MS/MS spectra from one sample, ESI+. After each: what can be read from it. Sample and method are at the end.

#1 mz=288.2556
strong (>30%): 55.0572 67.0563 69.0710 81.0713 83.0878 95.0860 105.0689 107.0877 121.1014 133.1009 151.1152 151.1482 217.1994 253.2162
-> Ion formula probably C16H34NO3+. This ion alone may not settle the call. Some main peaks are unassigned, so the spectrum may be mixed. RT = 434 s

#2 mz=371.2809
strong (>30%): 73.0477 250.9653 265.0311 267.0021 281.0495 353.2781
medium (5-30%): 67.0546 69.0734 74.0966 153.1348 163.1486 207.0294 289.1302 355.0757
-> Ion formula probably C21H39O5+. This ion alone may not settle the call. Some main peaks are unassigned, so the spectrum may be mixed. RT = 439 s

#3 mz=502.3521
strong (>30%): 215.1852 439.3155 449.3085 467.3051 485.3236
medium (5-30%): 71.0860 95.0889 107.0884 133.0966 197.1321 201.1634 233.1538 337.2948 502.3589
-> Ion formula probably C30H48NO5+. This scan alone may not settle the call. Some main peaks are unassigned, so the spectrum may be mixed. RT = 447 s

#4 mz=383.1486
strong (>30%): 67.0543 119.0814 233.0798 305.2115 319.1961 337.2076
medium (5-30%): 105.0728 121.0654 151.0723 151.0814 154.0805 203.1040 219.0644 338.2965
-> By mass alone: 67.0543 C5H7+. RT = 446 s

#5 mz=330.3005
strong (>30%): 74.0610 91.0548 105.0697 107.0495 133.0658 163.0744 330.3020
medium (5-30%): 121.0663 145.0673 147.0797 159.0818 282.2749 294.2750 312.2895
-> Ion formula probably C19H40NO3+. RT = 442 s

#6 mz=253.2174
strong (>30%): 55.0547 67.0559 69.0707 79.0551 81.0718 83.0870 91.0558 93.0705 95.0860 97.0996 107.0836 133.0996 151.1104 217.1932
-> Ion formula probably C16H29O2+. This scan alone may not settle the call. RT = 434 s

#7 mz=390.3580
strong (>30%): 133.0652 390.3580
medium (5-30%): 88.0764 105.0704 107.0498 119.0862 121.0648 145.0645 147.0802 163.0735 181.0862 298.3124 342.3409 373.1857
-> Ion formula probably C22H48NO4+. RT = 441 s

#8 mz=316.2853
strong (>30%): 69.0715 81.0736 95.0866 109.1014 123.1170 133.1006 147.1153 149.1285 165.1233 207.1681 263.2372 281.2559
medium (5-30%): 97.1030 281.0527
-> Likely formula C18H34O3 ([M+NH4]+, ion C18H38NO3+). Confidence 0.75. RT = 446 s.
Possible structures for C18H34O3 [M+NH4]+ (probability): FA 18:1+1O, CCCCCCCCC1OC1CCCCCCCC(=O)O: 30%; 10-Oxooctadecanoic acid, CCCCCCCCC(=O)CCCCCCCCC(=O)O: 9%; not listed: 61%
Annotated peaks: 95.0866 C7H11+; 109.1014 C8H13+; 123.1170 C9H15+; 133.1006 C10H13+; 263.2372 C18H31O+ loss of 2 H2O + NH3

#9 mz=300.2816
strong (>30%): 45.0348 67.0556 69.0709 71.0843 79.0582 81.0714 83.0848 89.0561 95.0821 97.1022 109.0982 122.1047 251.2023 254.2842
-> By mass alone: 97.1022 C7H13+, 83.0848 C6H11+, 71.0843 C5H11+, 69.0709 C5H9+, 67.0556 C5H7+, 45.0348 C2H5O+. RT = 442 s

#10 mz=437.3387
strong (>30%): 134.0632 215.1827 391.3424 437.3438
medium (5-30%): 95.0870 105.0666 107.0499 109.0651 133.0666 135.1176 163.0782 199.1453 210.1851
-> The ion is C30H45O2+. This scan alone may not settle the call. RT = 441 s

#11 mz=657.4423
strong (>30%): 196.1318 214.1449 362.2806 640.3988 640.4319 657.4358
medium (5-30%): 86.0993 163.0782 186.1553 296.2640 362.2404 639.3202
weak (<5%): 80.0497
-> The ion is C33H61N4O9+. This scan alone may not settle the call. RT = 439 s

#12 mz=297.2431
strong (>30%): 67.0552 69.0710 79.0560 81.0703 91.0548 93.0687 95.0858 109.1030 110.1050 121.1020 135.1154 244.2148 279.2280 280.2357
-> The ion is C18H33O3+. Some main peaks are unassigned, so the spectrum may be mixed. RT = 433 s

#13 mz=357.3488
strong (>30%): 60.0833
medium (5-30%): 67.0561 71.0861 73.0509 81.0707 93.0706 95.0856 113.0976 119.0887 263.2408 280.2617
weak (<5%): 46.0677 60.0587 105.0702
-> Ion formula probably C21H45N2O2+. This scan alone may not settle the call. RT = 441 s

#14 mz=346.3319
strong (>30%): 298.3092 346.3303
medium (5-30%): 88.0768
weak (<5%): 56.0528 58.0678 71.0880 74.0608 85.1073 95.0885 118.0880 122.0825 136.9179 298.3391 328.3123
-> The ion is C20H44NO3+. This scan alone may not settle the call. Confidence 0.96. RT = 444 s.
Annotated peaks: 74.0608 C3H8NO+; 88.0768 C4H10NO+; 122.0825 C4H12NO3+; 298.3092 C19H40NO+ loss of CH4O2; 346.3303 C20H44NO3+ precursor

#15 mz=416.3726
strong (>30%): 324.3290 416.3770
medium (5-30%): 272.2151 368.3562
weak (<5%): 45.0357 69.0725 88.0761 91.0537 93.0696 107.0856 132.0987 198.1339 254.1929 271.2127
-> Tentative formulas, best first: C24H50NO4+ (score 0.65, explains 56%). Assuming C24H50NO4+: peaks explained: 324.3290 C21H42NO+, 107.0856 C8H11+, 93.0696 C7H9+, 91.0537 C7H7+. RT = 447 s

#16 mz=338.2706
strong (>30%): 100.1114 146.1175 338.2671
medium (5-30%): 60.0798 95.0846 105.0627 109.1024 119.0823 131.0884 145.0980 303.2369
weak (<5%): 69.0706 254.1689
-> Likely formula C20H35NO3 ([M+H]+, ion C20H36NO3+). Confidence 0.82. RT = 446 s.
Annotated peaks: 60.0798 C3H10N+; 69.0706 C5H9+; 95.0846 C7H11+; 100.1114 C6H14N+; 109.1024 C8H13+; 146.1175 C7H16NO2+; 338.2671 C20H36NO3+ precursor

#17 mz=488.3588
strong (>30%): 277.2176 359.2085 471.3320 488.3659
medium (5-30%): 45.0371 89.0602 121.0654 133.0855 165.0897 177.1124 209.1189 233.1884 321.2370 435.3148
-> Likely CC(C)(C)CC(C)(C)c1ccc(OCCOCCOCCOCCOCCOCCO)cc1 (C26H46O7, [M+NH4]+). Class: Benzene and substituted derivatives. Confidence 0.78. RT = 434 s.
Possible structures for C26H46O7 [M+NH4]+ (probability): CC(C)(C)CC(C)(C)c1ccc(OCCOCCOCCOCCOCCOCCO)cc1: 78%; not listed: 22%
Annotated peaks: 121.0654 C8H9O+; 165.0897 C10H13O2+; 209.1189 C12H17O3+; 233.1884 C16H25O+ (*CCOc1ccc(C(C)(C)CC(C)(C)C)cc1); 359.2085 C18H31O7+ (*c1ccc(OCCOCCOCCOCCOCCOCCO)cc1); 435.3148 C26H43O5+ loss of 2 H2O + NH3; 471.3320 C26H47O7+ loss of NH3

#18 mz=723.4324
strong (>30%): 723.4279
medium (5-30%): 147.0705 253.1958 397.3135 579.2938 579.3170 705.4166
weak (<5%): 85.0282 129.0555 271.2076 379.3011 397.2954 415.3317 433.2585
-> Ion formula probably C39H63O12+. Class: Steroids and steroid derivatives. Confidence 0.87. RT = 444 s.
Possible structures for C39H62O12 [M+H]+ (probability): CC1CCC2(OC1)OC1CC3C4CC=C5CC(OC6OC(COC7OC(C)C(O)C(O)C7O)C(O)C(O)C6O)CCC5(C)C4CCC3(C)C1C2C: 6%; CC1CCC2(OC1)OC1CC3C4CC=C5CC(OC6OC(C)C(O)C(O)C6O)C(OC6OC(C)C(O)C(O)C6O)CC5(C)C4CCC3(C)C1C2C: 6%; not listed: 88%
Annotated peaks: 85.0282 C4H5O2+; 129.0555 C6H9O3+; 253.1958 C19H25+; 271.2076 C19H27O+; 379.3011 C27H39O+; 397.2954 C23H41O5+; 397.3135 C27H41O2+; 433.2585 C25H37O6+; 579.3170 C31H47O10+; 705.4166 C39H61O11+ loss of H2O; 723.4279 C39H63O12+ precursor

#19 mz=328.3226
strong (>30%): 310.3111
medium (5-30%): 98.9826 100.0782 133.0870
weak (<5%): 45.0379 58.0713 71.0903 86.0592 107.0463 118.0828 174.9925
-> Ion formula probably C20H42NO2+. This ion alone may not settle the call. Confidence 0.54. RT = 439 s.
Annotated peaks: 86.0592 C4H8NO+; 310.3111 C20H40NO+ loss of H2O

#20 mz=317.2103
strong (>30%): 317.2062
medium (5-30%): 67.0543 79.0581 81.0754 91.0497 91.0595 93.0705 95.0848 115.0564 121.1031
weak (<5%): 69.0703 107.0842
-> The ion is C18H30NaO3+. This ion alone may not settle the call. RT = 433 s

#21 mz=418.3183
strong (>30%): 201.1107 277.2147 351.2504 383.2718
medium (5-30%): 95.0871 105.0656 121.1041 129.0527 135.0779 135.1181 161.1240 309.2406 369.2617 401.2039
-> Ion formula probably C22H44NO6+. This scan alone may not settle the call. Some main peaks are unassigned, so the spectrum may be mixed. RT = 446 s

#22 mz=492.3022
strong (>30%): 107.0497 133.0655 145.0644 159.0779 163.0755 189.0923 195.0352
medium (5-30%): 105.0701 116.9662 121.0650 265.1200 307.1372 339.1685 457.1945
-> By mass alone: 105.0701 C8H9+. RT = 441 s

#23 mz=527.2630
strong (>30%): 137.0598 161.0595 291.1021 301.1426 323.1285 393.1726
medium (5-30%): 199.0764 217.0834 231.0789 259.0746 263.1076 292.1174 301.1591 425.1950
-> Tentatively COc1cc(C2Oc3c(OC)cc(C=CCOC(=O)CC(C)C)cc3C2COC(=O)CC(C)C)ccc1O or a related isomer (C30H38O8, [M+H]+). Class: 2-arylbenzofuran flavonoids. Confidence 0.52. RT = 430 s.
Possible structures for C30H38O8 [M+H]+ (probability): COc1cc(C2Oc3c(OC)cc(C=CCOC(=O)CC(C)C)cc3C2COC(=O)CC(C)C)ccc1O: 43%; not listed: 57%
Annotated peaks: 137.0598 C8H9O2+; 161.0595 C10H9O2+; 199.0764 C13H11O2+; 231.0789 C17H11O+; 259.0746 C18H11O2+; 263.1076 C18H15O2+; 291.1021 C19H15O3+; 301.1426 C18H21O4+; 301.1591 C22H21O+; 323.1285 C20H19O4+; 393.1726 C24H25O5+; 425.1950 C25H29O6+

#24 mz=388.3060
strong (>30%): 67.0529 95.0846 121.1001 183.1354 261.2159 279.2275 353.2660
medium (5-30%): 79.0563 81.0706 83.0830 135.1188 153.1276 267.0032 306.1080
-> A weak lead: MG 18:2;O, C21H38O5, [M+NH4]+. This scan alone may not settle the call. Confidence 0.54. RT = 437 s.
Annotated peaks: 67.0529 C5H7+; 81.0706 C6H9+; 95.0846 C7H11+; 121.1001 C9H13+; 153.1276 C10H17O+; 353.2660 C21H37O4+ loss of H2O + NH3

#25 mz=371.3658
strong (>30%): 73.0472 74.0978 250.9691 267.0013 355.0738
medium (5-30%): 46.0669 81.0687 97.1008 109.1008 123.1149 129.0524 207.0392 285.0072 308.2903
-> Reads as siloxane background ion. Confidence 0.95. RT = 444 s

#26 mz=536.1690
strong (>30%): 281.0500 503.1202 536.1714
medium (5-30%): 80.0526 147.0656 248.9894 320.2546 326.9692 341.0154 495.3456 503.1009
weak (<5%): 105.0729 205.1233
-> Reads as siloxane background ion. Confidence 0.95. RT = 435 s

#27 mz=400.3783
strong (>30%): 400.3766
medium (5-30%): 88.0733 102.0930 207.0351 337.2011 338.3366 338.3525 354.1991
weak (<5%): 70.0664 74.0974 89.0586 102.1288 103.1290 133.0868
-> Ion formula probably C24H50NO3+. RT = 443 s

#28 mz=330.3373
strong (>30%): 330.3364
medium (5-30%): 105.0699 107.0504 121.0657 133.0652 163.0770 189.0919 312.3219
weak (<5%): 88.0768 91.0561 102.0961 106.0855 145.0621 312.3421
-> Ion formula probably C20H44NO2+. RT = 439 s

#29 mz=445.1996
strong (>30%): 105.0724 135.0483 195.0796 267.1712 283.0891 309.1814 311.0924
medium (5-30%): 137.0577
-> Likely formula C26H30O5 ([M+Na]+, ion C26H30NaO5+). This ion alone may not settle the call. Confidence 0.78. RT = 433 s.
Annotated peaks: 137.0577 C6H10NaO2+; 267.1712 C17H24NaO+; 309.1814 C19H26NaO2+; 311.0924 C18H15O5+

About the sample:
Source given for the study: unidentified soil organisms
Mass spectrometer: TripleTOF 5600
Study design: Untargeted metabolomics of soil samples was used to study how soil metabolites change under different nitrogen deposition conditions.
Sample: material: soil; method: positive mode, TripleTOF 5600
Study: Nitrogen deposition soil samples
